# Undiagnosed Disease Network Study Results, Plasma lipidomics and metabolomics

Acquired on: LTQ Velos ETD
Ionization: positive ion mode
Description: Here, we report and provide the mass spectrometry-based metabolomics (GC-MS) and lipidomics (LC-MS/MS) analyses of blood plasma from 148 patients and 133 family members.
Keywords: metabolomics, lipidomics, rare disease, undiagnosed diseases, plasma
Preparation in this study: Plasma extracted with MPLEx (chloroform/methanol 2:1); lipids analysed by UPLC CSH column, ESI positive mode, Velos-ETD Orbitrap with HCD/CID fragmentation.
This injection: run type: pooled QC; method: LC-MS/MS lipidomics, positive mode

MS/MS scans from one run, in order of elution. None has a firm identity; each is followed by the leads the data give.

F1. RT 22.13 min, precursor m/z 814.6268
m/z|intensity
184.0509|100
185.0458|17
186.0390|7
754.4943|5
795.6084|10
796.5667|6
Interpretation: Best ion formula, uncertain: C46H89NO8P+. This scan alone may not settle the call.
Assigned peaks: m/z 184.0509 C12H8O2+•; m/z 186.0390 C7H8NO5+

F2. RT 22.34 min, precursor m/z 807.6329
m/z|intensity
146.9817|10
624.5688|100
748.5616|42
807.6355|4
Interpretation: Tentatively the lipid SM 40:2;O2 (C45H89N2O6P, [M+Na]+).
Assigned peaks: m/z 146.9817 C2H5NaO4P+; m/z 748.5616 C42H80NNaO6P+ (C3H9N lost); m/z 807.6355 precursor

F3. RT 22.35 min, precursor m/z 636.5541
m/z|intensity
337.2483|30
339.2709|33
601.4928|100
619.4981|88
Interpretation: Best ion formula, uncertain: C39H74NO5+. Some main peaks are unassigned, so the spectrum may be mixed.

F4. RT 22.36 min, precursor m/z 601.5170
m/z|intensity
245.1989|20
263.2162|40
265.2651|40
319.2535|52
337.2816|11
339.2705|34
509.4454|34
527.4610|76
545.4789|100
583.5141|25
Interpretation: Best ion formula, uncertain: C39H69O4+. This scan alone may not settle the call. Some main peaks are unassigned, so the spectrum may be mixed.

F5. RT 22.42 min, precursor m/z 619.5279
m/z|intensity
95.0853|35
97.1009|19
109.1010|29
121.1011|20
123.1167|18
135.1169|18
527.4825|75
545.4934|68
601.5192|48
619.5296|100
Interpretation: Likely formula C39H70O5 ([M+H]+, ion C39H71O5+).
Assigned peaks: m/z 95.0853 C7H11+; m/z 97.1009 C7H13+; m/z 109.1010 C8H13+; m/z 121.1011 C9H13+; m/z 123.1167 C9H15+; m/z 135.1169 C10H15+; m/z 527.4825 C36H63O2+ (C3H8O3 lost); m/z 545.4934 C36H65O3+ (C3H6O2 lost); m/z 601.5192 C39H69O4+ (H2O lost); m/z 619.5296 precursor

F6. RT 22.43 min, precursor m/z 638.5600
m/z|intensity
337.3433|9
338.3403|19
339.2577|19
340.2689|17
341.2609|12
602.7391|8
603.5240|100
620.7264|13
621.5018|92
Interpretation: Reads as inorganic or metal-containing ion.

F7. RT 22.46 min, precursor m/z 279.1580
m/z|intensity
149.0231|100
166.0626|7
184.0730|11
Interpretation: Tentatively Dibutyl phthalate, CCCCOC(=O)c1ccccc1C(=O)OCCCC or a related isomer (C16H22O4, [M+H]+).
Chance of each structure for C16H22O4 [M+H]+: Dibutyl phthalate, CCCCOC(=O)c1ccccc1C(=O)OCCCC 0.61; Diisobutyl phthalate, CC(C)COC(=O)c1ccccc1C(=O)OCC(C)C 0.11; Octyl hydrogen phthalate, CCCCCCCCOC(=O)c1ccccc1C(=O)O 0.07; MEHP, CCCCC(CC)COC(=O)c1ccccc1C(=O)O 0.06; none of these 0.15
Assigned peaks: m/z 149.0231 C8H5O3+ (C8H18O lost); m/z 184.0730 C9H12O4+•

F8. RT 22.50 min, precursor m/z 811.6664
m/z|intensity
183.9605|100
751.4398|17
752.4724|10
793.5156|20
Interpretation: Best ion formula, uncertain: C47H92N2O6P+. This scan alone may not settle the call. Some main peaks are unassigned, so the spectrum may be mixed.
